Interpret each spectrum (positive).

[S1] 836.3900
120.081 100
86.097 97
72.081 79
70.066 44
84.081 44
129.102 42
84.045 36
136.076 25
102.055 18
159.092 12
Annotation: Fragments with one fitting formula: 159.092 C10H11N2+, 136.076 C8H10NO+, 129.102 C6H13N2O+, 120.081 C8H10N+, 102.055 C4H8NO2+, 86.097 C5H12N+, 84.081 C5H10N+, 84.045 C4H6NO+, 72.081 C4H10N+, 70.066 C4H8N+. Commonly read as 136.076 (tyrosine immonium), 120.081 (phenylalanine immonium), 86.097 (leucine or isoleucine immonium), though other structures fit. No confident formula. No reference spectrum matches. Retention time: 4.2 min.

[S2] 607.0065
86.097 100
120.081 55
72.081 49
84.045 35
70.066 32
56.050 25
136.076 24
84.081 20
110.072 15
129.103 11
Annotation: Fragments with one fitting formula: 136.076 C8H10NO+, 129.103 C6H13N2O+, 120.081 C8H10N+, 110.072 C5H8N3+, 86.097 C5H12N+, 84.081 C5H10N+, 84.045 C4H6NO+, 72.081 C4H10N+, 70.066 C4H8N+, 56.050 C3H6N+. Commonly read as 136.076 (tyrosine immonium), 120.081 (phenylalanine immonium), 110.072 (histidine immonium), though other structures fit. No confident formula. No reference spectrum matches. Retention time: 5.1 min.

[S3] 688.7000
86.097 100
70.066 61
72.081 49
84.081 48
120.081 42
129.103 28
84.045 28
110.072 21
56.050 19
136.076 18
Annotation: Fragments with one fitting formula: 136.076 C8H10NO+, 129.103 C6H13N2O+, 120.081 C8H10N+, 86.097 C5H12N+, 84.081 C5H10N+, 84.045 C4H6NO+, 72.081 C4H10N+, 70.066 C4H8N+, 56.050 C3H6N+. Commonly read as 136.076 (tyrosine immonium), 120.081 (phenylalanine immonium), 86.097 (leucine or isoleucine immonium), though other structures fit. No confident formula. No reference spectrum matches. Retention time: 4.2 min.

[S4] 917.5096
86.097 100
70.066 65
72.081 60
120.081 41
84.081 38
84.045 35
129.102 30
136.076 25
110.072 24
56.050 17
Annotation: Fragments with one fitting formula: 136.076 C8H10NO+, 129.102 C6H13N2O+, 120.081 C8H10N+, 110.072 C5H8N3+, 86.097 C5H12N+, 84.081 C5H10N+, 84.045 C4H6NO+, 72.081 C4H10N+, 70.066 C4H8N+, 56.050 C3H6N+. Commonly read as 136.076 (tyrosine immonium), 120.081 (phenylalanine immonium), 110.072 (histidine immonium), though other structures fit. No confident formula. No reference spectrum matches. Retention time: 5.6 min.

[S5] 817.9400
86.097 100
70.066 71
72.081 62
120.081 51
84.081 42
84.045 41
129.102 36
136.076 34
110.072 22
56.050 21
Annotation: Fragments with one fitting formula: 136.076 C8H10NO+, 129.102 C6H13N2O+, 120.081 C8H10N+, 110.072 C5H8N3+, 86.097 C5H12N+, 84.081 C5H10N+, 84.045 C4H6NO+, 72.081 C4H10N+, 70.066 C4H8N+, 56.050 C3H6N+. Commonly read as 136.076 (tyrosine immonium), 120.081 (phenylalanine immonium), 110.072 (histidine immonium), though other structures fit. No confident formula. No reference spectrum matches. Retention time: 5.1 min.

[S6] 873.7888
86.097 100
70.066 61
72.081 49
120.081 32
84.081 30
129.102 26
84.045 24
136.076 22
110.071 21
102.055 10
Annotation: Fragments with one fitting formula: 136.076 C8H10NO+, 129.102 C6H13N2O+, 120.081 C8H10N+, 110.071 C5H8N3+, 102.055 C4H8NO2+, 86.097 C5H12N+, 84.081 C5H10N+, 84.045 C4H6NO+, 72.081 C4H10N+, 70.066 C4H8N+. Commonly read as 136.076 (tyrosine immonium), 120.081 (phenylalanine immonium), 110.071 (histidine immonium), though other structures fit. No confident formula. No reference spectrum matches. Retention time: 5.8 min.

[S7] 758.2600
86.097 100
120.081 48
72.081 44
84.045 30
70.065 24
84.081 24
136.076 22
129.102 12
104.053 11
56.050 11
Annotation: Fragments with one fitting formula: 136.076 C8H10NO+, 120.081 C8H10N+, 86.097 C5H12N+, 84.081 C5H10N+, 84.045 C4H6NO+, 72.081 C4H10N+, 70.065 C4H8N+, 56.050 C3H6N+. Commonly read as 136.076 (tyrosine immonium), 120.081 (phenylalanine immonium), 86.097 (leucine or isoleucine immonium), though other structures fit. No confident formula. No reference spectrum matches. Retention time: 6.3 min.

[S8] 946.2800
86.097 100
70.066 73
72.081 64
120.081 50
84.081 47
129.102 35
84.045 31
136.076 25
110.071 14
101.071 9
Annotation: Fragments with one fitting formula: 136.076 C8H10NO+, 129.102 C6H13N2O+, 120.081 C8H10N+, 110.071 C5H8N3+, 101.071 C4H9N2O+, 86.097 C5H12N+, 84.081 C5H10N+, 84.045 C4H6NO+, 72.081 C4H10N+, 70.066 C4H8N+. Commonly read as 136.076 (tyrosine immonium), 120.081 (phenylalanine immonium), 86.097 (leucine or isoleucine immonium), though other structures fit. No confident formula. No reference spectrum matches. Retention time: 5.7 min.

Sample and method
Source: Mus musculus
MS platform: Q Exactive
Method: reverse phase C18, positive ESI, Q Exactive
Extract: methanol-water (1:1)
Title: ABX 3D Mouse Plates 1-16
MassIVE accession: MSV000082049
